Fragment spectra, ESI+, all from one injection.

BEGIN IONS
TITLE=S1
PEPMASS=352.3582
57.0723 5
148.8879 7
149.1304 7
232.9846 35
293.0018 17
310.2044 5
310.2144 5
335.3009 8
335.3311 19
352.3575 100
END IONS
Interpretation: Mass differences fit NH3 to 335.3311. No formula scored well. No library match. Retention 4.9 min.

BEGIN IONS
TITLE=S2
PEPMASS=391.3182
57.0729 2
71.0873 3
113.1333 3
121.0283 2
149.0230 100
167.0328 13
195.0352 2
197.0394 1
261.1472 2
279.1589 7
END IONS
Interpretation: Ion formula probably C25H43O3+. This scan alone may not settle the call. Retention 4.9 min.

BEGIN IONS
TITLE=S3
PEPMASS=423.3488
151.0744 16
165.0905 25 C10H13O2+
177.0910 25 C11H13O2+
191.1060 8 C12H15O2+
265.1782 8
279.1942 10 C17H27O3+ loss of C9H20O
373.3106 16 C25H41O2+ loss of CH6O2
391.3192 15 C25H43O3+ loss of CH4O
405.3367 19 C26H45O3+ loss of H2O
423.3445 100 C26H47O4+ precursor
END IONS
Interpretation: Ion formula probably C26H47O4+. Estimated probability 0.69. Retention 4.9 min.

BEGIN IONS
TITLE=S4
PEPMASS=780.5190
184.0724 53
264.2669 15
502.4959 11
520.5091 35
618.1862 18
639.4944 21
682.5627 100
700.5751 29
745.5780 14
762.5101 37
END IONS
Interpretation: Ion formula probably C43H75NO9P+. Retention 4.9 min.

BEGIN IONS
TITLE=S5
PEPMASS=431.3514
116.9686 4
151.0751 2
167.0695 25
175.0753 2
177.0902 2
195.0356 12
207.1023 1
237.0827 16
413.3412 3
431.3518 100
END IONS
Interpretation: Ion formula probably C28H47O3+. Retention 4.9 min.

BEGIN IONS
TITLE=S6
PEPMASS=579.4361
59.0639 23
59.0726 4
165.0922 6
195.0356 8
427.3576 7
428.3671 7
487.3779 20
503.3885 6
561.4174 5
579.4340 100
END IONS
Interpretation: Small ions: 165.0922 C10H13O2+. No formula scored well. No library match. Retention 4.9 min.

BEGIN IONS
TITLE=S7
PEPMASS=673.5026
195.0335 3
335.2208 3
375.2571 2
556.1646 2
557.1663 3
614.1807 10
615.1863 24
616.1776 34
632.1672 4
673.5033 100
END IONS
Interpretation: The ion is C39H70NaO7+. This ion alone may not settle the call. Retention 5.0 min.

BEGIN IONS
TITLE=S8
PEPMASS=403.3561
109.0651 3
137.0598 97 C8H9O2+
149.0947 3
161.0958 4
195.0364 4
207.1440 3
235.1668 4
305.2469 3
385.3470 14 C27H45O+ loss of H2O
403.3584 100 C27H47O2+ precursor
END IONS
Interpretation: Ion formula probably C27H47O2+. This scan alone may not settle the call. Estimated probability 0.69. Retention 5.0 min.
Structure candidates for C27H46O2 [M+H]+, most likely first: delta-Tocopherol, Cc1cc(O)cc2c1OC(C)(CCCC(C)CCCC(C)CCCC(C)C)CC2: 0.24 | 20S-Hydroxycholesterol, CC(C)CCCC(C)(O)C1CCC2C3CC=C4CC(O)CCC4(C)C3CCC21C: 0.05 | Cc1c(O)ccc2c1CCC(C)(CCCC(C)CCCC(C)CCCC(C)C)O2: 0.04 | Cc1cc2c(cc1O)CCC(C)(CCCC(C)CCCC(C)CCCC(C)C)O2: 0.03 | other: 0.64

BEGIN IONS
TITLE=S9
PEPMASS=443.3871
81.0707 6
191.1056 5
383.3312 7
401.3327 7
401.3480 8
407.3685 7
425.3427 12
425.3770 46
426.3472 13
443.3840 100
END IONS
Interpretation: Mass differences fit H2O to 425.3770. Formula candidates: C30H51O2+ (score 0.79, explains 47%); C25H51N2O4+ (score 0.17, explains 42%). Under C30H51O2+: fragments: 425.3770 C30H49O+, 407.3685 C30H47+, 383.3312 C27H43O+, 81.0707 C6H9+. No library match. Retention 5.0 min.

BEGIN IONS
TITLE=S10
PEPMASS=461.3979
153.0546 35 C8H9O3+
155.0704 7 C8H11O3+
177.0910 14 C11H13O2+
383.3684 4 C28H47+ loss of C2H6O3
401.3770 4 C28H49O+ loss of C2H4O2
411.3639 4 C29H47O+ loss of CH6O2
419.3514 97 C27H47O3+ loss of C3H6
429.3715 46 C29H49O2+ loss of CH4O
443.3812 4
461.3976 100 C30H53O3+ precursor
END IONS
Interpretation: C30H53O3+; most likely C30H52O3 as [M+H]+. No structure assigned. Estimated probability 0.80. Retention 5.0 min.
Structure candidates for C30H52O3 [M+H]+, most likely first: COC1Cc2c(C)c(O)c(C)c(C)c2OC1(C)CCCC(C)CCCC(C)CCCC(C)C: 0.08 | COC(C)(CCCC(C)CCCC(C)CCCC(C)C)CCC1=C(C)C(=O)C(C)=C(C)C1=O: 0.07 | COCc1c(C)c(C)c(O)c2c1OC(C)(CCCC(C)CCCC(C)CCCC(C)C)CC2: 0.06 | COC12OC(C)(CCCC(C)CCCC(C)CCCC(C)C)CCC1=C(C)C(=O)C(C)=C2C: 0.06 | COCc1c(C)c2c(c(C)c1O)CCC(C)(CCCC(C)CCCC(C)CCCC(C)C)O2: 0.04 | other: 0.69

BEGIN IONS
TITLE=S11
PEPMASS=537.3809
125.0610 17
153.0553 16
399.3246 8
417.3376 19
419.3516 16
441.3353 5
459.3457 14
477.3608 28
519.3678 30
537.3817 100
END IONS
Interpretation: Mass differences fit C2H4O2 to 477.3608. Small ions: 153.0553 C8H9O3+. No formula scored well. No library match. Retention 5.1 min.

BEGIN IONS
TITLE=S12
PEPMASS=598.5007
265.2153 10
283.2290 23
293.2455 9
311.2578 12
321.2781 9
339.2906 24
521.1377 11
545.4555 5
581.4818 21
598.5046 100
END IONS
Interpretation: Formula candidates: C35H68NO6+ (score 0.14, explains 64%). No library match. Retention 5.1 min.

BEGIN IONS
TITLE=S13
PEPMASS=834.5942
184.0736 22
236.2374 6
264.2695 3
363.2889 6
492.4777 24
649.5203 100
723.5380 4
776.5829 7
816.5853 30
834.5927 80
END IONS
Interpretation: The ion is C44H84NO13+. Retention 5.1 min.

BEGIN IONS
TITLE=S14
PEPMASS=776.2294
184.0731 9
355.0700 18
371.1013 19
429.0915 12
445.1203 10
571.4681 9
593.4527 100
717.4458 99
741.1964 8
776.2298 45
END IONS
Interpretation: Reads as siloxane background ion. This scan alone may not settle the call. Estimated probability 0.93. Retention 5.4 min.

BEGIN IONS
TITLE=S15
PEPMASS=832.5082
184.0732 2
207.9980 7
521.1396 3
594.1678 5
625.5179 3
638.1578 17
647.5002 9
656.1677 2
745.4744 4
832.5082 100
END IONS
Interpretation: Ion formula probably C44H76NNaO10P+. This ion alone may not settle the call. Retention 5.5 min.

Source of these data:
Sample origin: Homo sapiens
Sample metadata: method: QTOF positive mode; material: white subcutaneous adipose tissue
Dataset: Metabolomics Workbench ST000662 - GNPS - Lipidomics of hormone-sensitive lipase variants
